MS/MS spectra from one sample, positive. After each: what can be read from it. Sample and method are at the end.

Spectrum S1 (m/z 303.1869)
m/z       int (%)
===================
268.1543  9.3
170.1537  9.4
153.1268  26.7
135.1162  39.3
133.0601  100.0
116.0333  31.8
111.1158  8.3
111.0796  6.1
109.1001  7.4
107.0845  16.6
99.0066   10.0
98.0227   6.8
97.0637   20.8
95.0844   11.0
C14H27N2O5+; most likely C14H26N2O5 as [M+H]+. No structure assigned. This scan alone may not settle the call. Estimated probability 0.74. Retention 6.4 min.
Peaks: 95.0844 = C7H11+; 97.0637 = C6H9O+; 98.0227 = C4H4NO2+; 99.0066 = C4H3O3+; 107.0845 = C8H11+ (loss of C6H16N2O5); 109.1001 = C8H13+ (loss of C6H14N2O5); 111.0796 = C7H11O+ (loss of C7H16N2O4); 111.1158 = C8H15+ (loss of C6H12N2O5); 116.0333 = C4H6NO3+ (loss of C10H21NO2); 133.0601 = C4H9N2O3+ (loss of C10H18O2); 135.1162 = C10H15+ (loss of C4H12N2O5); 153.1268 = C10H17O+ (loss of C4H10N2O4); 170.1537 = C10H20NO+ (loss of C4H7NO4); 268.1543 = C14H22NO4+ (loss of H2O + NH3)

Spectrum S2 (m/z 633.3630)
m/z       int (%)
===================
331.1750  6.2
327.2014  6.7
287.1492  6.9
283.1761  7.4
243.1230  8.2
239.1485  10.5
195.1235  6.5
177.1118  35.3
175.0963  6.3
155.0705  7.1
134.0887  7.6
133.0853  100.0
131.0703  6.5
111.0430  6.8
Formula candidates: C35H53O10+ (score 0.15, explains 96%). Retention 5.8 min.

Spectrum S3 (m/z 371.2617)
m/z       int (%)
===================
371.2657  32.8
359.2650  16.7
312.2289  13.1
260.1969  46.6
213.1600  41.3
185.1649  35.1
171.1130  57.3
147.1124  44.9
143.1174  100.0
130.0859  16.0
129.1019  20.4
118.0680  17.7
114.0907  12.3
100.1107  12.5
Formula candidates: C18H35N4O4+ (score 0.19, explains 87%). Small ions: 100.1107 C6H14N+. Retention 5.8 min.

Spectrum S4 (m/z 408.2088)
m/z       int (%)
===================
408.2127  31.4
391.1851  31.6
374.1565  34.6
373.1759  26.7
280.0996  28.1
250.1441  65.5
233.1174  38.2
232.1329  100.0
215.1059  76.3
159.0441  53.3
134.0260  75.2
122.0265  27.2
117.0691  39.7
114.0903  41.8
C20H30N3O6+; most likely C20H29N3O6 as [M+H]+. No structure assigned. Class: Carboxylic acids and derivatives. Estimated probability 0.78. Retention 5.7 min.
Peaks: 114.0903 = C6H12NO+; 117.0691 = C9H9+; 159.0441 = C10H7O2+; 215.1059 = C14H15O2+ (loss of C6H15N3O4); 232.1329 = C14H18NO2+ (loss of C6H12N2O4); 233.1174 = C14H17O3+ (loss of C6H13N3O3); 250.1441 = C14H20NO3+ (loss of C6H10N2O3); 373.1759 = C20H25N2O5+ (loss of H2O + NH3); 391.1851 = C20H27N2O6+ (loss of NH3); 408.2127 = C20H30N3O6+ (precursor)
Structure candidates for C20H29N3O6 [M+H]+, most likely first: CC(C)CC(NC(=O)CC(O)C(N)CC(N)=O)C1Cc2cccc(O)c2C(=O)O1 (in silico) (0.11); not listed (0.89)

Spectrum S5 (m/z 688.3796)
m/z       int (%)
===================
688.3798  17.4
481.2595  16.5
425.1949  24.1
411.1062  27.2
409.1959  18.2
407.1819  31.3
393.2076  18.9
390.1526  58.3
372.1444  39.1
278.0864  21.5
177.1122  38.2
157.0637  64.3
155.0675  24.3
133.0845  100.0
Formula candidates: C41H54NO8+ (score 0.10, explains 93%). Retention 6.0 min.

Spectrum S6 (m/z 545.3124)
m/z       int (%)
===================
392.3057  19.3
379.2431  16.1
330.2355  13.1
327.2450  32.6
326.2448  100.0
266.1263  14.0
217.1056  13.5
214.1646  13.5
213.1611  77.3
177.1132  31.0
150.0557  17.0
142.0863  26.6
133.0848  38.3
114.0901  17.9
No confident match or formula. Retention 5.7 min.

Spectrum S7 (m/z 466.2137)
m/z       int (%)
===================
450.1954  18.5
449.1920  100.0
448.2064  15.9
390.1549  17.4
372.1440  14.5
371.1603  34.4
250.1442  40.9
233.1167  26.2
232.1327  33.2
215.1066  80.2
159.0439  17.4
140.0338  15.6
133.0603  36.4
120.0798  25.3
Tentatively CC(=O)NC1CC(=O)OC1C(O)C(=O)NC(CC(C)C)C1Cc2cccc(O)c2C(=O)O1 or a related isomer (C22H28N2O8, [M+NH4]+). Estimated probability 0.50. Retention 6.5 min.
Peaks: 120.0798 = C8H10N+; 133.0603 = C4H9N2O3+; 140.0338 = C6H6NO3+; 159.0439 = C10H7O2+; 215.1066 = C14H15O2+; 232.1327 = C14H18NO2+; 233.1167 = C14H17O3+; 250.1442 = C14H20NO3+; 371.1603 = C20H23N2O5+ (loss of C2H9NO3); 372.1440 = C20H22NO6+ (loss of C2H10N2O2); 390.1549 = C20H24NO7+ (loss of C2H8N2O); 448.2064 = C22H30N3O7+ (loss of H2O); 449.1920 = C22H29N2O8+ (loss of NH3)
Structure candidates, most likely first: CC(=O)NC1CC(=O)OC1C(O)C(=O)NC(CC(C)C)C1Cc2cccc(O)c2C(=O)O1 as [M+NH4]+ (0.38); CC(=O)NC(CC(N)=O)C(O)C(O)C(=O)NC(CC(C)C)C1Cc2cccc(O)c2C(=O)O1 as [M+H]+ (0.14); not listed (0.48)

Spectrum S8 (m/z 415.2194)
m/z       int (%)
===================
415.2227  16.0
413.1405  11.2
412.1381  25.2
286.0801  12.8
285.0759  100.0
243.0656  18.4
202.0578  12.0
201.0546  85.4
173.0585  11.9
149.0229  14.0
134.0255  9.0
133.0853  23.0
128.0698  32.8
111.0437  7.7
Ion formula probably C23H31N2O5+. Estimated probability 0.51. Retention 5.5 min.
Peaks: 111.0437 = C6H7O2+; 128.0698 = C6H10NO2+; 149.0229 = C8H5O3+; 173.0585 = C11H9O2+; 201.0546 = C12H9O3+; 243.0656 = C14H11O4+ (loss of C9H20N2O); 285.0759 = C16H13O5+ (loss of C7H18N2); 415.2227 = C23H31N2O5+ (precursor)

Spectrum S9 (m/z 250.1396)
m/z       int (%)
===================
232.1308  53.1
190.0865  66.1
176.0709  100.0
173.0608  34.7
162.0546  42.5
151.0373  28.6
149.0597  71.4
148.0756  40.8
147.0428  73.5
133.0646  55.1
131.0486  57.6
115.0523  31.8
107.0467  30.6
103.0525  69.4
Ion formula C14H20NO3+; adduct and structure open. This scan alone may not settle the call. Estimated probability 0.94. Retention 5.7 min.
Peaks: 103.0525 = C8H7+ (loss of C6H13NO3); 107.0467 = C7H7O+ (loss of C7H13NO2); 115.0523 = C9H7+ (loss of C5H13NO3); 131.0486 = C9H7O+ (loss of C5H13NO2); 133.0646 = C9H9O+ (loss of C5H11NO2); 147.0428 = C9H7O2+ (loss of C5H13NO); 148.0756 = C9H10NO+ (loss of C5H10O2); 149.0597 = C9H9O2+ (loss of C5H11NO); 151.0373 = C8H7O3+ (loss of C6H13N); 162.0546 = C9H8NO2+ (loss of C5H12O); 176.0709 = C10H10NO2+ (loss of C4H10O); 190.0865 = C11H12NO2+ (loss of C3H8O); 232.1308 = C14H18NO2+ (loss of H2O)

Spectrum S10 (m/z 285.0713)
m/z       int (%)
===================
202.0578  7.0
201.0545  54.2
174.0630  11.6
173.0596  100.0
Formula candidates: C14H14NaO5+ (score 0.24, explains 91%). Retention 6.2 min.

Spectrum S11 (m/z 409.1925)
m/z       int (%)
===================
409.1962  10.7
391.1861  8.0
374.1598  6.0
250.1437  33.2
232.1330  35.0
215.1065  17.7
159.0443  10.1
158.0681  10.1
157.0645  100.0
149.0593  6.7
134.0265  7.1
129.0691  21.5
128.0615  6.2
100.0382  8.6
C20H29N2O7+; most likely C20H28N2O7 as [M+H]+. No structure assigned. This scan alone may not settle the call. Estimated probability 0.76. Retention 6.0 min.
Peaks: 100.0382 = C4H6NO2+; 129.0691 = C10H9+; 149.0593 = C9H9O2+; 157.0645 = C11H9O+; 159.0443 = C10H7O2+; 215.1065 = C14H15O2+ (loss of C6H14N2O5); 232.1330 = C14H18NO2+ (loss of C6H11NO5); 250.1437 = C14H20NO3+ (loss of C6H9NO4); 374.1598 = C20H24NO6+ (loss of H2O + NH3); 391.1861 = C20H27N2O6+ (loss of H2O); 409.1962 = C20H29N2O7+ (precursor)

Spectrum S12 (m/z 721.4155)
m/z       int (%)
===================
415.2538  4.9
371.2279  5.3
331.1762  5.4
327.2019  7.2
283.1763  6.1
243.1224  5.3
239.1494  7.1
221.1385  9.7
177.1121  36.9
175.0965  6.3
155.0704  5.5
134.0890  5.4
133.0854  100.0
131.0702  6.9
Formula candidates: C32H65O17+ (score 0.15, explains 96%); C39H61O12+ (score 0.10, explains 96%). Retention 6.1 min.

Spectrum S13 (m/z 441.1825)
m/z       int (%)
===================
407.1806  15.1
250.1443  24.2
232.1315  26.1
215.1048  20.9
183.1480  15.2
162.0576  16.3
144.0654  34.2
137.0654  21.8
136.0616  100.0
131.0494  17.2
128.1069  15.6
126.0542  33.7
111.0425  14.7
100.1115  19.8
Small ions: 100.1115 C6H14N+. Retention 5.4 min.

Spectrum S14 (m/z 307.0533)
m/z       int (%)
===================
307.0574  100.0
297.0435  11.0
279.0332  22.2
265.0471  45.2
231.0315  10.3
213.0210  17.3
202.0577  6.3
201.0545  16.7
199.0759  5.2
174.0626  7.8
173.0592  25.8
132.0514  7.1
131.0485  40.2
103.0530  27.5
Probably not a sample metabolite as such: calcium adduct ion, CaC13H17NO3S+. Estimated probability 0.53. Retention 6.3 min.

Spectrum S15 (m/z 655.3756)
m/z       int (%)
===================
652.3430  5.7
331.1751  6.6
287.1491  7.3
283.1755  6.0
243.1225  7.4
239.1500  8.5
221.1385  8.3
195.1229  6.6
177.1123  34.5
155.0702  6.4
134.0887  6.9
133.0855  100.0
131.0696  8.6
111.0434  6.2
Formula candidates: C38H55O9+ (score 0.13, explains 92%); C33H55N2O11+ (score 0.08, explains 92%). Retention 5.9 min.

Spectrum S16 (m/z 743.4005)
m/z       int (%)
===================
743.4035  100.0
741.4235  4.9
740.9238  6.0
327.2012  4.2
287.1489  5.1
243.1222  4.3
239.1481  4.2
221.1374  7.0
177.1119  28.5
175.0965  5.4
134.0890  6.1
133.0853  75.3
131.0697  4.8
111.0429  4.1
Formula candidates: C34H63O17+ (score 0.14, explains 79%). Retention 6.1 min.

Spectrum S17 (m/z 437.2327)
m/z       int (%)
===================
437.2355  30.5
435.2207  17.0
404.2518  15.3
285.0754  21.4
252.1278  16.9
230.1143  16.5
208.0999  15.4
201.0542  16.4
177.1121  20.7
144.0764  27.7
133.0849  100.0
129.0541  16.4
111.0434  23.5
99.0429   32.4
Formula candidates: C24H37O5S+ (score 0.39, explains 83%). Retention 5.5 min.

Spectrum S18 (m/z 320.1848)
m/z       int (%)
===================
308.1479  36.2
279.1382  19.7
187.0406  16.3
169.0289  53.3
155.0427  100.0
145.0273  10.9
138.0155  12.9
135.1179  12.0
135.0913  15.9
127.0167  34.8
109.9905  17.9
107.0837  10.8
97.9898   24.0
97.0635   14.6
Ion formula probably C15H30NO4S+. This scan alone may not settle the call. Some main peaks are unassigned, so the spectrum may be mixed. Retention 6.5 min.

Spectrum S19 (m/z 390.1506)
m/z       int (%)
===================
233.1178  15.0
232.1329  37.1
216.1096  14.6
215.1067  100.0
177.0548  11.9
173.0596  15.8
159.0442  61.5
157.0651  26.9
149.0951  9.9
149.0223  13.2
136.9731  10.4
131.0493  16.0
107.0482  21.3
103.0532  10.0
Tentatively AI-77-F, CC(C)CC(NC(=O)C(O)C1C=CC(=O)O1)C1Cc2cccc(O)c2C(=O)O1 (C20H23NO7, [M+H]+). Estimated probability 0.52. Retention 6.5 min.
Peaks: 103.0532 = C8H7+; 107.0482 = C7H7O+; 131.0493 = C9H7O+; 149.0223 = C8H5O3+; 149.0951 = C10H13O+; 157.0651 = C11H9O+; 159.0442 = C10H7O2+; 173.0596 = C11H9O2+; 177.0548 = C10H9O3+; 215.1067 = C14H15O2+ (loss of C6H9NO5); 232.1329 = C14H18NO2+ (loss of C6H6O5); 233.1178 = C14H17O3+ (loss of C6H7NO4)
Structure candidates for C20H23NO7 [M+H]+, most likely first: AI-77-F, CC(C)CC(NC(=O)C(O)C1C=CC(=O)O1)C1Cc2cccc(O)c2C(=O)O1 (0.52); not listed (0.48)

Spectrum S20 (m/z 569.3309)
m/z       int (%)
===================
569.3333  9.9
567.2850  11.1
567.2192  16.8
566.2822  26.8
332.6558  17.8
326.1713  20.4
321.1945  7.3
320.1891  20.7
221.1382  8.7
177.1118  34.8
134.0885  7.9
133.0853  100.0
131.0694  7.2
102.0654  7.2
Ion formula probably C31H45N4O6+. Another ion of the same compound would help confirm this. Estimated probability 0.85. Retention 6.4 min.
Peaks: 102.0654 = C3H8N3O+; 131.0694 = C6H11O3+; 569.3333 = C31H45N4O6+ (precursor)

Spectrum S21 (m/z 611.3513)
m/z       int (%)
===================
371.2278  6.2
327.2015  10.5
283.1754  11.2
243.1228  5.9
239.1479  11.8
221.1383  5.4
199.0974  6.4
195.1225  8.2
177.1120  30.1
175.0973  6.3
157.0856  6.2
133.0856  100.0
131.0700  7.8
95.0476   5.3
Formula candidates: C29H56O11P+ (score 0.11, explains 100%). Retention 5.8 min.

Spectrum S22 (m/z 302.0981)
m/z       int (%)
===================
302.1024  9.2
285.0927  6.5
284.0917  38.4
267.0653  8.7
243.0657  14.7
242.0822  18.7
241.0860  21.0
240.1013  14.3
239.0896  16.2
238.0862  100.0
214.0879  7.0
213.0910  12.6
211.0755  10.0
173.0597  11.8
Likely metal adduct ion. Estimated probability 0.71. Retention 5.9 min.

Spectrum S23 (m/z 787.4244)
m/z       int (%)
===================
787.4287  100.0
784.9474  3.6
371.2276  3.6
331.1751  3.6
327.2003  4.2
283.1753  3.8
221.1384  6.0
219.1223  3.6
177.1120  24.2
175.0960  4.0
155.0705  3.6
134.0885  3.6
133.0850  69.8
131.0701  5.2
Ion formula probably C36H67O18+. Estimated probability 0.77. Retention 6.2 min.
Peaks: 131.0701 = C6H11O3+; 133.0850 = C6H13O3+; 155.0705 = C8H11O3+; 175.0960 = C8H15O4+; 177.1120 = C8H17O4+; 219.1223 = C10H19O5+; 221.1384 = C10H21O5+; 283.1753 = C12H27O7+; 327.2003 = C14H31O8+; 331.1751 = C16H27O7+; 371.2276 = C16H35O9+; 787.4287 = C36H67O18+ (precursor)

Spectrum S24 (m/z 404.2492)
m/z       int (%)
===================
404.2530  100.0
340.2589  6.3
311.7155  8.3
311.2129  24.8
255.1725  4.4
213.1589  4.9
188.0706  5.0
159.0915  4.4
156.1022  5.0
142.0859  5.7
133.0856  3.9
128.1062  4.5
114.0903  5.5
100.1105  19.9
Small ions: 100.1105 C6H14N+. Retention 6.1 min.

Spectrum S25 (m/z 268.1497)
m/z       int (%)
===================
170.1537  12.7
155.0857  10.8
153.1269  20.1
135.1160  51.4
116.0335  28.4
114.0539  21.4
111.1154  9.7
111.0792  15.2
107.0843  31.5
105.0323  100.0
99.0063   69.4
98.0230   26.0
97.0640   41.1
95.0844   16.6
Ion formula probably C14H22NO4+. Estimated probability 0.63. Retention 6.4 min.
Peaks: 95.0844 = C7H11+ (loss of C7H11NO4); 97.0640 = C6H9O+ (loss of C8H13NO3); 98.0230 = C4H4NO2+ (loss of C10H18O2); 99.0063 = C4H3O3+ (loss of C10H19NO); 105.0323 = C7H5O+ (loss of C7H17NO3); 107.0843 = C8H11+ (loss of C6H11NO4); 111.0792 = C7H11O+ (loss of C7H11NO3); 111.1154 = C8H15+ (loss of C6H7NO4); 114.0539 = C5H8NO2+ (loss of C9H14O2); 116.0335 = C4H6NO3+ (loss of C10H16O); 135.1160 = C10H15+ (loss of C4H7NO4); 153.1269 = C10H17O+ (loss of C4H5NO3); 155.0857 = C12H11+ (loss of C2H11NO4); 170.1537 = C10H20NO+ (loss of C4H2O3)

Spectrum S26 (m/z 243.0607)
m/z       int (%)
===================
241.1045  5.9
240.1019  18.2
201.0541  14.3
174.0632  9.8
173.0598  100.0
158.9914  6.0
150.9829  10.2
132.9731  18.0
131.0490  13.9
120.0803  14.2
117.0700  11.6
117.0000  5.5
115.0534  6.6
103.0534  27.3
Formula candidates: C14H11O4+ (score 0.15, explains 58%); C12H12NaO4+ (score 0.08, explains 63%). Retention 6.3 min.

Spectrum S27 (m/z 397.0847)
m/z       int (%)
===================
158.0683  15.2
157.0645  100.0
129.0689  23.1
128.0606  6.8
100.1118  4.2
Ion formula probably C17H21N2O5S2+. Estimated probability 0.61. Retention 5.7 min.
Peaks: 100.1118 = C6H14N+; 129.0689 = C10H9+; 157.0645 = C11H9O+
Structure candidates for C17H20N2O5S2 [M+H]+, most likely first: NC(CSSCC(NC(=O)C=CC=Cc1ccccc1)C(=O)O)C(=O)O (in silico) (0.16); not listed (0.84)

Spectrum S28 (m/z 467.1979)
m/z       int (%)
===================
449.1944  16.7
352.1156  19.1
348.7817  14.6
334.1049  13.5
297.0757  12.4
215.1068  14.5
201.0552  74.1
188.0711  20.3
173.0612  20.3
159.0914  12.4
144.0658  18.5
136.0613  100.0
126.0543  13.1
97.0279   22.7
Unknown. Retention 5.5 min.

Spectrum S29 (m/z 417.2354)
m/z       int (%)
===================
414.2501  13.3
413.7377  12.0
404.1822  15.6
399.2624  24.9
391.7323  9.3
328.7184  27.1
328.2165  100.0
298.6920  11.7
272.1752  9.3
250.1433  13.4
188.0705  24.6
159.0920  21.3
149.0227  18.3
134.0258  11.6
C23H33N2O5+; most likely C23H32N2O5 as [M+H]+. No structure assigned. This scan alone may not settle the call. Estimated probability 0.70. Retention 5.7 min.
Peaks: 149.0227 = C8H5O3+; 159.0920 = C10H11N2+; 188.0705 = C11H10NO2+; 250.1433 = C14H20NO3+ (loss of C9H13NO2)

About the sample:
Organism: Photorhabdus or Xenorhabdus
Instrument: impact
Preparation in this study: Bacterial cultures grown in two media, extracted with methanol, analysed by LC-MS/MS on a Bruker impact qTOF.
This injection: method: Bruker impact qTOF LC-MS/MS; extract: methanol; material: bacterial culture extract
Study: PhotoXeno Thai screen
